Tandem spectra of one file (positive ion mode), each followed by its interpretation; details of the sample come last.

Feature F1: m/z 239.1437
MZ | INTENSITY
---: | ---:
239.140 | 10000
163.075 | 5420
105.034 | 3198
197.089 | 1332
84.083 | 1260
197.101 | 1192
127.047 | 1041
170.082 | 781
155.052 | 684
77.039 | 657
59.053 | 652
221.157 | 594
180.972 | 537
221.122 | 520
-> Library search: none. No confident formula. Low-mass fragments fit 77.039 C6H5+. It comes off at 12.5 min.

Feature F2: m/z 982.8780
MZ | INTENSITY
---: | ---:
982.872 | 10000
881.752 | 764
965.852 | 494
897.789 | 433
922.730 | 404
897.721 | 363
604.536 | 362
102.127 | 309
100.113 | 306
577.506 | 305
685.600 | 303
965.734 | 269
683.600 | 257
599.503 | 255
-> The ion is C63H116NO6+. Class: Glycerolipids. It comes off at 14.5 min.
Peaks: 577.506: C36H67NO4+• | 599.503: C39H67O4+ | 683.600: C45H79O4+ | 685.600: C44H79NO4+• | 897.789: C58H105O6+ | 965.852: C63H113O6+ | 982.872: C63H116NO6+ (precursor)

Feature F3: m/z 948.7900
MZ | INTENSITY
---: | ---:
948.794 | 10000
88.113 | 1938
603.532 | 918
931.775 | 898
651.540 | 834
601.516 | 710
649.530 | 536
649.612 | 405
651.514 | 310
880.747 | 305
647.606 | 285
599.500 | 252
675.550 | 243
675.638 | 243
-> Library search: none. No confident formula. Low-mass fragments fit 88.113 C5H14N+. It comes off at 14.5 min.

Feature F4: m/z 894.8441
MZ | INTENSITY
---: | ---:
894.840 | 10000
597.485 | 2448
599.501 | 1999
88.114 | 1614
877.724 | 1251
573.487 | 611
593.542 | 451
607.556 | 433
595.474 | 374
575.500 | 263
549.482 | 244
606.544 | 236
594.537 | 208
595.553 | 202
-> Best ion formula, uncertain: C56H112NO6+. It comes off at 13.1 min.

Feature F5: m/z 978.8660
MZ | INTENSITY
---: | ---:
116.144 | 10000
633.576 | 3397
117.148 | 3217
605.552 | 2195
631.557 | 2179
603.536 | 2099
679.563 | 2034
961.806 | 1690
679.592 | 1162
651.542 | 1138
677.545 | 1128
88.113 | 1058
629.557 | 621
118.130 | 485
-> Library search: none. No confident formula. Low-mass fragments fit 116.144 C7H18N+, 88.113 C5H14N+. It comes off at 10.8 min.

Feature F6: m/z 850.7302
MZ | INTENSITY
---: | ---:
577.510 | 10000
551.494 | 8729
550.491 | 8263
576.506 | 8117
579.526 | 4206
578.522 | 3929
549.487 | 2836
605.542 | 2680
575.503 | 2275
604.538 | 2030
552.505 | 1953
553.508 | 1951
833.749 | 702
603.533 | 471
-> Best ion formula, uncertain: C55H96NO5+. It comes off at 10.3 min.
Peaks: 549.487: C35H65O4+ | 575.503: C37H67O4+ | 577.510: C36H67NO4+• | 603.533: C39H71O4+ | 605.542: C38H71NO4+•

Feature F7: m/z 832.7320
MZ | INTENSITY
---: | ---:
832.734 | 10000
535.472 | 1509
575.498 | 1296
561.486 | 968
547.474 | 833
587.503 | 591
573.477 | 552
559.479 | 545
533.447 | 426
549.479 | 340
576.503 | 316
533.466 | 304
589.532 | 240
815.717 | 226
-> Best ion formula, uncertain: C52H98NO6+. Class: Glycerolipids. It comes off at 15.3 min.
Peaks: 533.447: C33H59NO4+• | 535.472: C34H63O4+ | 547.474: C35H63O4+ | 549.479: C34H63NO4+• | 561.486: C36H65O4+ | 573.477: C36H63NO4+• | 587.503: C38H67O4+ | 815.717: C52H95O6+ | 832.734: C52H98NO6+ (precursor)

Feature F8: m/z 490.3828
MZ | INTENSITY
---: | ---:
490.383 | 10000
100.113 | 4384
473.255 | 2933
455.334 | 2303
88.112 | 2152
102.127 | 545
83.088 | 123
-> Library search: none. No confident formula. Low-mass fragments fit 102.127 C6H16N+, 100.113 C6H14N+, 88.112 C5H14N+. It comes off at 16.0 min.

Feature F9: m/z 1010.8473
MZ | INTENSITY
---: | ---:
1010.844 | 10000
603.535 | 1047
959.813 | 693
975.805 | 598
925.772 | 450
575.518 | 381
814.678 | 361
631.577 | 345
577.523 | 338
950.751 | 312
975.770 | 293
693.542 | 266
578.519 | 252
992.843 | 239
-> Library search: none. No confident formula. Precursor loses H2O to 992.843. It comes off at 9.5 min.

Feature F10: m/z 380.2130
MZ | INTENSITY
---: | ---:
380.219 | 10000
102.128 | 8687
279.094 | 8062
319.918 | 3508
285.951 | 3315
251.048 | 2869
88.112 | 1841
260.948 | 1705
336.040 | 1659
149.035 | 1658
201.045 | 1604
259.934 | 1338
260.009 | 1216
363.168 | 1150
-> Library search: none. No confident formula. Low-mass fragments fit 102.128 C6H16N+, 88.112 C5H14N+. It comes off at 16.0 min.

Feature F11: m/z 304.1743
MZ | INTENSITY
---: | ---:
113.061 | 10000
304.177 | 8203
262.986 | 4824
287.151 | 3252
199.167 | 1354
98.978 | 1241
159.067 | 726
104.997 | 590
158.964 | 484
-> Best ion formula, uncertain: C14H26NO6+. This scan alone may not settle the call. It comes off at 18.8 min.

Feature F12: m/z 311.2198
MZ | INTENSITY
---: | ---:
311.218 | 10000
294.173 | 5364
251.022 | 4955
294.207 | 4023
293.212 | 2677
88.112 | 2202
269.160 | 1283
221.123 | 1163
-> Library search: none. No confident formula. Precursor loses H2O to 293.212. Low-mass fragments fit 88.112 C5H14N+. It comes off at 16.7 min.

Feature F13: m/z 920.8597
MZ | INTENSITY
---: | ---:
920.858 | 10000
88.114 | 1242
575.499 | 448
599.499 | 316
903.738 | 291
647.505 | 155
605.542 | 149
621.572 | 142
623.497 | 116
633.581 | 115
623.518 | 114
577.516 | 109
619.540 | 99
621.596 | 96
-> Best ion formula, uncertain: C58H114NO6+. It comes off at 13.1 min.

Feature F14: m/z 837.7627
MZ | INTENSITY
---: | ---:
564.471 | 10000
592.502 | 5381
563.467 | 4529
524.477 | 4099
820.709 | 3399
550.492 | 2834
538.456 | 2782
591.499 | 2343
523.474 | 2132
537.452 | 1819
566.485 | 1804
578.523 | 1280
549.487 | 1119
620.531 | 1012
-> Best ion formula, uncertain: C51H101N2O6+. Another ion of the same compound would help confirm this. It comes off at 9.1 min.
Peaks: 523.474: C33H63O4+ | 537.452: C33H61O5+ | 564.471: C35H64O5+• | 592.502: C37H68O5+•

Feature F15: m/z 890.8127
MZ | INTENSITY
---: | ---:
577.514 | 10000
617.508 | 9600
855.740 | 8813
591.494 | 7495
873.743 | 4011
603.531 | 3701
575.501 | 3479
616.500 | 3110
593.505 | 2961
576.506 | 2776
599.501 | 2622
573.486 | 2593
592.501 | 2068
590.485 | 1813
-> The ion is C56H108NO6+. It comes off at 9.2 min.

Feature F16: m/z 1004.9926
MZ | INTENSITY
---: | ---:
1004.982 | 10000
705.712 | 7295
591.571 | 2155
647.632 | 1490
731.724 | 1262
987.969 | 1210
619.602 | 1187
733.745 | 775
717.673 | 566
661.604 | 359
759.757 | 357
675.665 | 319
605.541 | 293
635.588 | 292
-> Best ion formula, uncertain: C65H130NO5+. It comes off at 12.7 min.
Peaks: 591.571: C39H75O3+ | 619.602: C41H79O3+ | 647.632: C43H83O3+ | 675.665: C45H87O3+ | 705.712: C47H93O3+ | 731.724: C49H95O3+ | 733.745: C49H97O3+ | 759.757: C51H99O3+ | 987.969: C65H127O5+

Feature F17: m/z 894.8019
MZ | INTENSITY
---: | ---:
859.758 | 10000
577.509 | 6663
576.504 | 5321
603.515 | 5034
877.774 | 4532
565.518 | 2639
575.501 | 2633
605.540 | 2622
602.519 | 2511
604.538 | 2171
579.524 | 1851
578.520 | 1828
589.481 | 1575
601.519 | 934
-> Best ion formula, uncertain: C55H106NO7+. What was isolated is the M+2 isotope of that ion. It comes off at 9.1 min.

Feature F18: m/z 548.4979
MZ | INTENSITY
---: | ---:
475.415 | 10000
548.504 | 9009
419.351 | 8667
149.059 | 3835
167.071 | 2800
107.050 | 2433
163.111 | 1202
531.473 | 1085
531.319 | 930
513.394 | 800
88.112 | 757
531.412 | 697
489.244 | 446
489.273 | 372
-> Likely Irganox 1076, CCCCCCCCCCCCCCCCCCOC(=O)CCc1cc(C(C)(C)C)c(O)c(C(C)(C)C)c1 or a close isomer (C35H62O3, [M+NH4]+). Class: Fatty Acyls. It comes off at 17.5 min.
Structure candidates for C35H62O3 [M+NH4]+, most likely first: Irganox 1076, CCCCCCCCCCCCCCCCCCOC(=O)CCc1cc(C(C)(C)C)c(O)c(C(C)(C)C)c1, p=38% | octadecyl 3-(2,3-ditert-butyl-4-hydroxyphenyl)propanoate, CCCCCCCCCCCCCCCCCCOC(=O)CCc1ccc(O)c(C(C)(C)C)c1C(C)(C)C, p=3% | not listed, p=59%
Peaks: 149.059: C9H9O2+ | 163.111: C11H15O+ | 167.071: C9H11O3+ | 419.351: C27H47O3+ | 475.415: C31H55O3+ | 531.473: C35H63O3+ | 548.504: C35H66NO3+ (precursor)

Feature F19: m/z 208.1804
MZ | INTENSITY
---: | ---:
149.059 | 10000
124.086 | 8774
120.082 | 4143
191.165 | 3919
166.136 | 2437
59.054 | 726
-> Best ion formula, uncertain: C12H22N3+. This spectrum alone may not be enough to confirm it. It comes off at 18.7 min.

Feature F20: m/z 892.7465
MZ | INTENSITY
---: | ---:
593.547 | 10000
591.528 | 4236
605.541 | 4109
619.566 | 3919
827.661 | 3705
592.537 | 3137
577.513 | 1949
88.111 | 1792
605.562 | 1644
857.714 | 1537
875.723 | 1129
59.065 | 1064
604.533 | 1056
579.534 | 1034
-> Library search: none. No confident formula. Precursor loses NH3 to 875.723, H2O + NH3 to 857.714. Low-mass fragments fit 88.111 C5H14N+. It comes off at 17.7 min.

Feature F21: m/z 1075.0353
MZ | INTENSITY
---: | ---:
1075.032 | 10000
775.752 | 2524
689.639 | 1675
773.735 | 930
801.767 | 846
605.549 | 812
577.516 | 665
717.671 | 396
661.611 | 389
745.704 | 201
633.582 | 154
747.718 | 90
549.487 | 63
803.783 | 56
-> Best ion formula, uncertain: C69H136NO6+. It comes off at 12.8 min.
Peaks: 605.549: C39H73O4+ | 633.582: C41H77O4+ | 661.611: C43H81O4+ | 689.639: C45H85O4+ | 717.671: C47H89O4+ | 745.704: C49H93O4+ | 773.735: C51H97O4+ | 775.752: C51H99O4+ | 801.767: C53H101O4+ | 1075.032: C69H136NO6+ (precursor)

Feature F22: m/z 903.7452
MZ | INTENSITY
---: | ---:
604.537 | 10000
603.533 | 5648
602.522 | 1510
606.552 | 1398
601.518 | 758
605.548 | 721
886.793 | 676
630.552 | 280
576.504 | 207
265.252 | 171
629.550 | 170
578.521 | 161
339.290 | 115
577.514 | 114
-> Best ion formula, uncertain: C57H100NaO6+. It comes off at 12.1 min.

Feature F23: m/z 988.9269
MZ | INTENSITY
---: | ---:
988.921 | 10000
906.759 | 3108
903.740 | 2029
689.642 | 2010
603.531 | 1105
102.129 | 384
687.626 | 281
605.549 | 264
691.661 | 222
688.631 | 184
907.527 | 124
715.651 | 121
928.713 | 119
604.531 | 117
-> The ion is C63H122NO6+. It comes off at 14.5 min.

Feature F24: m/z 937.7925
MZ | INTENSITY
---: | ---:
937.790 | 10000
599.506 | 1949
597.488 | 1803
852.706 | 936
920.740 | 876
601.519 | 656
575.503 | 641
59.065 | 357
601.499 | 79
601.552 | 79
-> Best ion formula, uncertain: C59H105N2O6+. Another ion of the same compound would help confirm this. It comes off at 10.0 min.
Peaks: 599.506: C39H67O4+ | 852.706: C54H94NO6+ | 937.790: C59H105N2O6+ (precursor)

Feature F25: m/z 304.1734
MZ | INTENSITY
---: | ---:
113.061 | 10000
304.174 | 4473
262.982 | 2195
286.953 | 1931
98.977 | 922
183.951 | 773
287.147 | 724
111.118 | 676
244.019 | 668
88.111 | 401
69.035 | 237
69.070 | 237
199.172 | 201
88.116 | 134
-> Best ion formula, uncertain: C14H26NO6+. This spectrum alone may not be enough to confirm it. It comes off at 14.4 min.
Structure candidates for C14H22O6 [M+NH4]+, most likely first: C=C(C)C(=O)OCCOCCOCCOC(=O)C(=C)C, p=33% | not listed, p=67%
Peaks: 111.118: C8H15+ | 113.061: C6H9O2+ | 287.147: C14H23O6+ | 304.174: C14H26NO6+ (precursor)

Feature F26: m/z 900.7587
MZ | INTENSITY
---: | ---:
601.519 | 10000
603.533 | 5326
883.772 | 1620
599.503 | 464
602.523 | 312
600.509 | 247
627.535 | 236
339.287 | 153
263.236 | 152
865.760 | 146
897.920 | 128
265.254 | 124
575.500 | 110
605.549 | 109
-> C56H102NO7+; most likely C56H98O7 as [M+NH4]+. No structure assigned. Class: Glycerolipids. It comes off at 17.1 min.
Peaks: 599.503: C39H67O4+ | 601.519: C39H69O4+ | 603.533: C39H71O4+

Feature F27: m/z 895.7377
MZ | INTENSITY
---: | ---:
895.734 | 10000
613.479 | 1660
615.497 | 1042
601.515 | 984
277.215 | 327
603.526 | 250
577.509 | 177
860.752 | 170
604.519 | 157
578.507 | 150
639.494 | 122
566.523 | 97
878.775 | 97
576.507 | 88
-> Best ion formula, uncertain: C55H100NaO7+. It comes off at 9.1 min.
Peaks: 639.494: C39H68NaO5+ | 895.734: C55H100NaO7+ (precursor)

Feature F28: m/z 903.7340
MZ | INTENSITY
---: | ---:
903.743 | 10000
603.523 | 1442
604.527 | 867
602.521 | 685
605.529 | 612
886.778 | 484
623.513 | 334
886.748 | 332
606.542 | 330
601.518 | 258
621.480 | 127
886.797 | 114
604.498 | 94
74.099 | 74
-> Best ion formula, uncertain: C57H100NaO6+. Another ion of the same compound would help confirm this. It comes off at 10.2 min.

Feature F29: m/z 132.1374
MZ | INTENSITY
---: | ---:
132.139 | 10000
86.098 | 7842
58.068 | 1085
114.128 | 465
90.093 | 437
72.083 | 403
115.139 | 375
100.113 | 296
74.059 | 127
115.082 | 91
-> Best ion formula, uncertain: C7H18NO+. This spectrum alone may not be enough to confirm it. It comes off at 12.2 min.

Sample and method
Species: Homo sapiens
Method: positive ion mode
Material: white adipose tissue
Treatment: vehicle control (untreated)
Study: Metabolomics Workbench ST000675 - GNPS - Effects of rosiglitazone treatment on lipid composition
